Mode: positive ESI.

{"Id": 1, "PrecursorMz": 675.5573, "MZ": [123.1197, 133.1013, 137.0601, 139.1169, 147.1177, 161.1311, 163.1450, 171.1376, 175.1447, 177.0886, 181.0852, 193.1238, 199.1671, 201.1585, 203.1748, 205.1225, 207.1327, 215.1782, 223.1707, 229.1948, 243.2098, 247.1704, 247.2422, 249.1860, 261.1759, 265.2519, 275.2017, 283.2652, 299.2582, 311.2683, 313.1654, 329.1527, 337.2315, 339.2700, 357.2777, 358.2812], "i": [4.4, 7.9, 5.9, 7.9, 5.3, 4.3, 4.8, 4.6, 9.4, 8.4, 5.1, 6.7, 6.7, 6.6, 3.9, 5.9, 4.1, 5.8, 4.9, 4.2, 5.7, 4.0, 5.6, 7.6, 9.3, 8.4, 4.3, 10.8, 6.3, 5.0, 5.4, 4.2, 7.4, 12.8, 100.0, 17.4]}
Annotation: Likely formula C42H74O6 ([M+H]+, ion C42H75O6+). Observed at 10.7 min.
Ranked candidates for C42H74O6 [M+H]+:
  CCCCCCC(O)CCCCCCCCCCC(=O)OC1CCC2(C)C(CCC3C2CC(O)C2(C)C(C(C)CCC(=O)O)CCC32)C1 (in silico), p=0.08
  CCCCCCC(O)CCCCCCCCCCC(=O)OC1CCC2(C)C(C1)CC(O)C1C2CCC2(C)C(C(C)CCC(=O)O)CCC12 (in silico), p=0.06
  not listed, p=0.86
Fragment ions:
  133.1013: C10H13+
  137.0601: C8H9O2+
  147.1177: C11H15+
  161.1311: C12H17+
  171.1376: C10H19O2+
  177.0886: C11H13O2+
  181.0852: C10H13O3+
  199.1671: C12H23O2+
  205.1225: C13H17O2+
  215.1782: C16H23+
  229.1948: C17H25+
  243.2098: C18H27+
  247.2422: C18H31+
  249.1860: C16H25O2+
  265.2519: C18H33O+
  275.2017: C18H27O2+
  299.2582: C18H35O3+
  313.1654: C16H25O6+
  339.2700: C24H35O+
  357.2777: C24H37O2+

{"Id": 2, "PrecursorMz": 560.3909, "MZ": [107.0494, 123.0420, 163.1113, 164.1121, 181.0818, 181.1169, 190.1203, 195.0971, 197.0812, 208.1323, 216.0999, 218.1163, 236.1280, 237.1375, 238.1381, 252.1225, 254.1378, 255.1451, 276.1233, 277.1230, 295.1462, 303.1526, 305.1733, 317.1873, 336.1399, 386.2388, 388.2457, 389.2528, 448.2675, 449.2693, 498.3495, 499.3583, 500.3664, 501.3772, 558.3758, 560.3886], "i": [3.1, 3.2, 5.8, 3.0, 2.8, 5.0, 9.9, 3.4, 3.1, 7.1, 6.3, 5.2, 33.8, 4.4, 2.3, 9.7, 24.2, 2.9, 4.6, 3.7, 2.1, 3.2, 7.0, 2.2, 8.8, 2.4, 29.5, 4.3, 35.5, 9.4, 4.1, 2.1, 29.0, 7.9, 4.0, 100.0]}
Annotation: Likely formula C31H55NO6 ([M+Na]+, ion C31H55NNaO6+). Observed at 9.7 min.
Fragment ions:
  107.0494: C7H7O+
  163.1113: C11H15O+
  181.0818: C8H14NaO3+
  195.0971: C9H16NaO3+
  197.0812: C10H13O4+
  208.1323: C12H18NO2+
  236.1280: C13H18NO3+
  238.1381: C11H21NNaO3+
  252.1225: C13H18NO4+
  254.1378: C13H20NO4+
  276.1233: C15H18NO4+
  303.1526: C16H24NaO4+
  336.1399: C15H23NNaO6+
  388.2457: C21H35NNaO4+
  448.2675: C23H39NNaO6+
  498.3495: C29H49NNaO4+ (loss of C2H6O2)
  500.3664: C29H51NNaO4+ (loss of C2H4O2)
  560.3886: precursor

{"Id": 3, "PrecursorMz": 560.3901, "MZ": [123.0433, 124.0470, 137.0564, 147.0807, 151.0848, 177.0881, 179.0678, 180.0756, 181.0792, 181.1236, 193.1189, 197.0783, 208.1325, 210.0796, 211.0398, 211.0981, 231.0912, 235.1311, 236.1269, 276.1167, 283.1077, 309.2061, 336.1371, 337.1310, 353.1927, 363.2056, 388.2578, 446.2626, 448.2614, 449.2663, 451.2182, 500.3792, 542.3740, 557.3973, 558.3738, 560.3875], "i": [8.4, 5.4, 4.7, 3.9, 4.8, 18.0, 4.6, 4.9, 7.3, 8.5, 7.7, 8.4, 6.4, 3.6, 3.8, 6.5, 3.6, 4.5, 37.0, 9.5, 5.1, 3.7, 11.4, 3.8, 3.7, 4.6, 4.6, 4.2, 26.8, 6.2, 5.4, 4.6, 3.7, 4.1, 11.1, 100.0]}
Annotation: Likely formula C31H55NO6 ([M+Na]+, ion C31H55NNaO6+). This scan alone may not settle the call. Observed at 9.5 min.
Fragment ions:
  123.0433: C7H7O2+
  137.0564: C6H10NaO2+
  147.0807: C10H11O+
  177.0881: C9H14NaO2+
  193.1189: C10H18NaO2+
  208.1325: C12H18NO2+
  309.2061: C18H29O4+
  448.2614: C23H39NNaO6+
  560.3875: precursor

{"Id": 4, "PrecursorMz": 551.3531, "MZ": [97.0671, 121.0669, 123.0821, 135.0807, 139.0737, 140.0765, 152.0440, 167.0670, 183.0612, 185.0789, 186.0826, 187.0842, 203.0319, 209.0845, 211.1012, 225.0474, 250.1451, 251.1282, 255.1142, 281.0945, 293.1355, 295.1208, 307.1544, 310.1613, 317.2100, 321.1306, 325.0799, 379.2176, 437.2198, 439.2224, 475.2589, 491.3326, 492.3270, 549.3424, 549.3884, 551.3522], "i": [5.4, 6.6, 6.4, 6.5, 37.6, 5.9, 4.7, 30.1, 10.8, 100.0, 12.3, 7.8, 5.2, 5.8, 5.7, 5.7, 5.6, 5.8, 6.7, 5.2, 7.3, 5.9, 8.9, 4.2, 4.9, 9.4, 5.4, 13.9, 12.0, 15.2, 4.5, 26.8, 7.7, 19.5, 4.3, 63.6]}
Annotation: Likely formula C29H52O8 ([M+Na]+, ion C29H52NaO8+). This scan alone may not settle the call. Observed at 9.4 min.
Fragment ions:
  135.0807: C9H11O+
  167.0670: C7H12NaO3+
  183.0612: C7H12NaO4+
  251.1282: C14H19O4+
  317.2100: C18H30NaO3+
  321.1306: C15H22NaO6+
  491.3326: C27H48NaO6+ (loss of C2H4O2)
  551.3522: precursor

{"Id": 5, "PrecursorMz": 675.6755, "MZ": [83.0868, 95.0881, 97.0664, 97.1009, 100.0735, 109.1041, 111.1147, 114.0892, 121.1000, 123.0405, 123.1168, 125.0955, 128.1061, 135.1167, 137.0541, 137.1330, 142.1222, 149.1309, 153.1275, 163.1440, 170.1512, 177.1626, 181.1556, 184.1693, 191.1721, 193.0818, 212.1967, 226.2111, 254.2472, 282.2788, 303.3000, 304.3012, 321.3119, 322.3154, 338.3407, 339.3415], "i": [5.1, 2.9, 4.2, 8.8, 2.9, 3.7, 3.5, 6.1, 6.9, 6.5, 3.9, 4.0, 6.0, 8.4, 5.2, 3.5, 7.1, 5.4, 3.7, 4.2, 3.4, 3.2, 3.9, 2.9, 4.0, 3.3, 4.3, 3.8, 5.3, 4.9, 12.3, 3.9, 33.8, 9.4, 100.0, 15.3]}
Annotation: Tentatively the lipid FA 22:1 amide (C22H43NO, [2M+H]+). Another ion of the same compound would help confirm this. Observed at 9.8 min.
Fragment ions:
  97.1009: C7H13+
  121.1000: C9H13+
  128.1061: C7H14NO+
  135.1167: C10H15+
  142.1222: C8H16NO+
  149.1309: C11H17+
  163.1440: C7H19N2O2+
  254.2472: C16H32NO+
  282.2788: C18H36NO+
  303.3000: C17H39N2O2+
  321.3119: C22H41O+
  338.3407: C22H44NO+

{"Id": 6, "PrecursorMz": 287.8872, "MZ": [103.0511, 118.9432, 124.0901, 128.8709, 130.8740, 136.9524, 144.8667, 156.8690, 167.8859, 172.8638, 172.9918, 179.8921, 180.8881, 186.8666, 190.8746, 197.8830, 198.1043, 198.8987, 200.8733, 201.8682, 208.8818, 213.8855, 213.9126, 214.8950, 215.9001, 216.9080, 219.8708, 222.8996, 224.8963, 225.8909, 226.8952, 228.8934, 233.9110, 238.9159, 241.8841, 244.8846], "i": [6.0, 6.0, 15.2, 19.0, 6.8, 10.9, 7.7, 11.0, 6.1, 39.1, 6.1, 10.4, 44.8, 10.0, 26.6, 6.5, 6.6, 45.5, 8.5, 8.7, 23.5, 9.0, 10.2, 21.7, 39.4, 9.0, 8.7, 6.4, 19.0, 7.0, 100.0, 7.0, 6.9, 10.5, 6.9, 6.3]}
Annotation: Likely inorganic or metal-containing ion. This scan alone may not settle the call. Observed at 13.4 min.

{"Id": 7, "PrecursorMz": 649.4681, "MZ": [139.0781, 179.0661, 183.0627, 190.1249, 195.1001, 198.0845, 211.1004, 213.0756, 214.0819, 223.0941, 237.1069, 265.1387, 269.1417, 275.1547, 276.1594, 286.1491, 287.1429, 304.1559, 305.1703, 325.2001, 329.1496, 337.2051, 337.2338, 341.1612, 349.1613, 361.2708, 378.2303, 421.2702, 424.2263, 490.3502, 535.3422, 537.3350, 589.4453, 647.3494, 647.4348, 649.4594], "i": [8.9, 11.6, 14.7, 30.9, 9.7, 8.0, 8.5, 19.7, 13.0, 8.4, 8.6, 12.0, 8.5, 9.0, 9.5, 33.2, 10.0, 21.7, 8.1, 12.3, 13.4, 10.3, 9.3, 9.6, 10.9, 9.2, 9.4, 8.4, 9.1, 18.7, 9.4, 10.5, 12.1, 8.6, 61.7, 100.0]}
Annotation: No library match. No formula scored well. Mass differences fit C2H4O2 to 589.4453. Observed at 11.0 min.

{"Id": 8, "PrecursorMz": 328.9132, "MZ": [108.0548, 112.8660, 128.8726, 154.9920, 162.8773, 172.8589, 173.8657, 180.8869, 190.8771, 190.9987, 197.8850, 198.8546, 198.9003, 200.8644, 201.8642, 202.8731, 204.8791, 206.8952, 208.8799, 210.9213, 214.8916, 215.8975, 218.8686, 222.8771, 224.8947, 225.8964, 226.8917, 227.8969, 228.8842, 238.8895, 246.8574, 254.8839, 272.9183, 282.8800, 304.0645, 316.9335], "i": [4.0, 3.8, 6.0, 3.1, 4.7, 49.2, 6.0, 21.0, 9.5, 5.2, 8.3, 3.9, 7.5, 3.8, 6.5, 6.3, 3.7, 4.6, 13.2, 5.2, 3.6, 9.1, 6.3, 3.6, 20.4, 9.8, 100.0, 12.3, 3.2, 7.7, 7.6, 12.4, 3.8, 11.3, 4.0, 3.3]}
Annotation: Likely inorganic or metal-containing ion. This scan alone may not settle the call. Observed at 13.4 min.

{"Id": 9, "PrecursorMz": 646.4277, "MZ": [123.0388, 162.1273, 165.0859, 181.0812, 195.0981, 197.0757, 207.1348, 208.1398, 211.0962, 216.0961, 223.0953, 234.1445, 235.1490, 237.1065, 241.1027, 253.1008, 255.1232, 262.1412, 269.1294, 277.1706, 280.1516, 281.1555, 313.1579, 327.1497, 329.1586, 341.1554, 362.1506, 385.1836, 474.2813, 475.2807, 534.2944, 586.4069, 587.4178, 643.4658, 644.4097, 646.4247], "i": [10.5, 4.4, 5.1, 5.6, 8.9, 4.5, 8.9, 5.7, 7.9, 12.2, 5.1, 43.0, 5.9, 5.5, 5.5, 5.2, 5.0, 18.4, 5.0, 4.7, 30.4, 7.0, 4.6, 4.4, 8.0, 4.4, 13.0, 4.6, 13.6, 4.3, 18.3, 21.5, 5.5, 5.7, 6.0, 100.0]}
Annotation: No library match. No formula scored well. Mass differences fit C2H4O2 to 586.4069. Fragments with one fitting formula: 162.1273 C11H16N+. Observed at 9.5 min.

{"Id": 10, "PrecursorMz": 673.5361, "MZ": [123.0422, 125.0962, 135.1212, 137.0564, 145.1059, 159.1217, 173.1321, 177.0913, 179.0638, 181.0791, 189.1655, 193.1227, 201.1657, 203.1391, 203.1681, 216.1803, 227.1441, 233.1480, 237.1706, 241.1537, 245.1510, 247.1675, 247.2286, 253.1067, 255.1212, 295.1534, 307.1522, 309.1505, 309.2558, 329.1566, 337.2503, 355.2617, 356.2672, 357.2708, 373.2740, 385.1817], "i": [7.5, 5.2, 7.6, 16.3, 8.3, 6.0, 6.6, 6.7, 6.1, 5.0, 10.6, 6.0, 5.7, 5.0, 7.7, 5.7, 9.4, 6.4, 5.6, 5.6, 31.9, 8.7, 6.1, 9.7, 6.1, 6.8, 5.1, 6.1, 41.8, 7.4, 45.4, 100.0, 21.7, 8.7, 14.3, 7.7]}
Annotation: [M+H]+ of C42H72O6; probably CCCCCCCCC=CCCCCCCCC(=O)OC1CCC2(C)C(C1)CC(O)C1C2CC(O)C2(C)C(C(C)CCC(=O)O)CCC12 or a near isomer. Likely class: Steroids and steroid derivatives. Observed at 10.2 min.
Ranked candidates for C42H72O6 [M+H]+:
  CCCCCCCCC=CCCCCCCCC(=O)OC1CCC2(C)C(C1)CC(O)C1C2CC(O)C2(C)C(C(C)CCC(=O)O)CCC12, p=0.21
  not listed, p=0.79
Fragment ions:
  123.0422: C7H7O2+
  125.0962: C8H13O+
  173.1321: C13H17+
  177.0913: C11H13O2+
  193.1227: C12H17O2+
  227.1441: C16H19O+
  237.1706: C11H25O5+
  245.1510: C16H21O2+
  247.1675: C16H23O2+
  253.1067: C13H17O5+
  255.1212: C13H19O5+
  295.1534: C16H23O5+
  307.1522: C17H23O5+
  309.2558: C23H33+
  337.2503: C24H33O+
  355.2617: C24H35O2+
  373.2740: C24H37O3+

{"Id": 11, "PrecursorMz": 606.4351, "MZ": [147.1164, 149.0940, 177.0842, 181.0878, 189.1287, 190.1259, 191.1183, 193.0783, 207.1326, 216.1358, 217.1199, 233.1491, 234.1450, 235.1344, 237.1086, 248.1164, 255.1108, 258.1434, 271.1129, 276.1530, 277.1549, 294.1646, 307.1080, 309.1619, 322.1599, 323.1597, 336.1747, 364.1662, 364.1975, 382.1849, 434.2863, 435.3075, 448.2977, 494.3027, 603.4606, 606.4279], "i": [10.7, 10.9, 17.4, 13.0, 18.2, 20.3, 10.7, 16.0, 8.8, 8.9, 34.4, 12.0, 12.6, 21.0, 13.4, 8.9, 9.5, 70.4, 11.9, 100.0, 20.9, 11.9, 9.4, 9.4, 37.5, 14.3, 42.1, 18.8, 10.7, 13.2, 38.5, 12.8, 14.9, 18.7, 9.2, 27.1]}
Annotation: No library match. No formula scored well. Fragments with one fitting formula: 147.1164 C11H15+. Observed at 9.8 min.

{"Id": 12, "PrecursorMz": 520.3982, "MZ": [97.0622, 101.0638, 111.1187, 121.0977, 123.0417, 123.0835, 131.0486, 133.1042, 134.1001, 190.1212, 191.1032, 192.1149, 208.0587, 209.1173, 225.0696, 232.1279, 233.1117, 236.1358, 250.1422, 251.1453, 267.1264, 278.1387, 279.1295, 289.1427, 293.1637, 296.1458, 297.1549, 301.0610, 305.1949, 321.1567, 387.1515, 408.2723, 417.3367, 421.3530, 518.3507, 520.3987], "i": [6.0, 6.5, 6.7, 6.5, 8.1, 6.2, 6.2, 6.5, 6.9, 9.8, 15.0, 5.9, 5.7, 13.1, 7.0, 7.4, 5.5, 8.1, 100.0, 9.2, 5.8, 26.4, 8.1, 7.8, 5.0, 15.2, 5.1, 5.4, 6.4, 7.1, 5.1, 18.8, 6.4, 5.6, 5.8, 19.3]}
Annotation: Tentative composition C31H54NO5+. This scan alone may not settle the call. Observed at 10.1 min.
Fragment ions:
  131.0486: C9H7O+
  190.1212: C12H16NO+
  208.0587: C10H10NO4+
  209.1173: C12H17O3+
  250.1422: C14H20NO3+
  278.1387: C15H20NO4+
  296.1458: C15H22NO5+
  408.2723: C23H38NO5+
  417.3367: C27H45O3+
  520.3987: precursor

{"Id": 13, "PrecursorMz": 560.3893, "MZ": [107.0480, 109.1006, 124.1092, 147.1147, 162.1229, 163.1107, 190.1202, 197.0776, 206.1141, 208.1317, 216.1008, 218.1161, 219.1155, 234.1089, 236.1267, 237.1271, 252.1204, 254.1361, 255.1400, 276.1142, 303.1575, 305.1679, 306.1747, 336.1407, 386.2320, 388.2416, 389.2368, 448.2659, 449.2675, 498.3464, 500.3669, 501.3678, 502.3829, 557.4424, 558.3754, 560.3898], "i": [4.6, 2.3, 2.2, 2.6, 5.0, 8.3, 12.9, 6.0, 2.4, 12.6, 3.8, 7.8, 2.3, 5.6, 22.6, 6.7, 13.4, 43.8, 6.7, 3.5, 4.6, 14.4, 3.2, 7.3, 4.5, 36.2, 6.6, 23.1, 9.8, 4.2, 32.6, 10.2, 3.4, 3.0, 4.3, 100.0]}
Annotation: Likely formula C31H55NO6 ([M+Na]+, ion C31H55NNaO6+). Observed at 9.6 min.
Fragment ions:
  107.0480: C7H7O+
  109.1006: C8H13+
  124.1092: C6H15NNa+
  163.1107: C11H15O+
  197.0776: C8H14NaO4+
  206.1141: C10H17NNaO2+
  216.1008: C13H14NO2+
  234.1089: C11H17NNaO3+
  336.1407: C15H23NNaO6+
  386.2320: C21H33NNaO4+
  388.2416: C21H35NNaO4+
  448.2659: C23H39NNaO6+
  500.3669: C29H51NNaO4+ (loss of C2H4O2)
  560.3898: precursor

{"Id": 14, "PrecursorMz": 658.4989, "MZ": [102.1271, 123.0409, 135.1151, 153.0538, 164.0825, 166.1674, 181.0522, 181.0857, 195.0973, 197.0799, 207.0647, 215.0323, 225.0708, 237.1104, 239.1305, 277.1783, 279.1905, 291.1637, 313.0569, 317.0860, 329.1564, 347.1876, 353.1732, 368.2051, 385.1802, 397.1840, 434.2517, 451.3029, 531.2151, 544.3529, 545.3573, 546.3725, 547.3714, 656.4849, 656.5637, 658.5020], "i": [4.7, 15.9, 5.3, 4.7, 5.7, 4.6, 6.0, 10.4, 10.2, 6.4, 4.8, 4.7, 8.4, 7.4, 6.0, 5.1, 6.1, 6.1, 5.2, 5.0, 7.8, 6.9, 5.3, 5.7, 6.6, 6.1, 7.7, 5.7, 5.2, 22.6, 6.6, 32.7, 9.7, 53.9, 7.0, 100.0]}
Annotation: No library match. No formula scored well. Fragments with one fitting formula: 102.1271 C6H16N+. Observed at 11.3 min.

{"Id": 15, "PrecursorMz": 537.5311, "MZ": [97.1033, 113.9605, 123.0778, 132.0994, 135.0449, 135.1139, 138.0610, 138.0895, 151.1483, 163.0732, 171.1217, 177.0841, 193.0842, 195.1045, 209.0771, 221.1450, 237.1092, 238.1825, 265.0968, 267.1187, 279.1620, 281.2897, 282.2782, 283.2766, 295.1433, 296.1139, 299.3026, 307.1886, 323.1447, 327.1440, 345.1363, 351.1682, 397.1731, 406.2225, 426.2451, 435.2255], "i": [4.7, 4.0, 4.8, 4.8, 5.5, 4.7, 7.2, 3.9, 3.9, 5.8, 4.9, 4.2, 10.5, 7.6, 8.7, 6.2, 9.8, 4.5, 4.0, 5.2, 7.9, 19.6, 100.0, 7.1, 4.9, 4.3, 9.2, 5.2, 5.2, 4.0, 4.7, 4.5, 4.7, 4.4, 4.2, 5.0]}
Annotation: Tentative composition C34H69N2O2+. This scan alone may not settle the call. Observed at 10.5 min.
Ranked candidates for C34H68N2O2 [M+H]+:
  N-[2-(hexadecanoylamino)ethyl]hexadecanamide, CCCCCCCCCCCCCCCC(=O)NCCNC(=O)CCCCCCCCCCCCCCC, p=0.23
  2-hexyl-N-[2-(2-hexyldecanoylamino)ethyl]decanamide, CCCCCCCCC(CCCCCC)C(=O)NCCNC(=O)C(CCCCCC)CCCCCCCC, p=0.03
  not listed, p=0.74
Fragment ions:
  282.2782: C18H36NO+
  299.3026: C18H39N2O+

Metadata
Organisms in the study include: Homo sapiens, Bacteria
Acquired on: Orbitrap Fusion
Preparation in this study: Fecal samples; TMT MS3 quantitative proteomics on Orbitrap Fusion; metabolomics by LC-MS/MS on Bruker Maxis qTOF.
Title: UC Severity Multiomics MSV000082094
Repository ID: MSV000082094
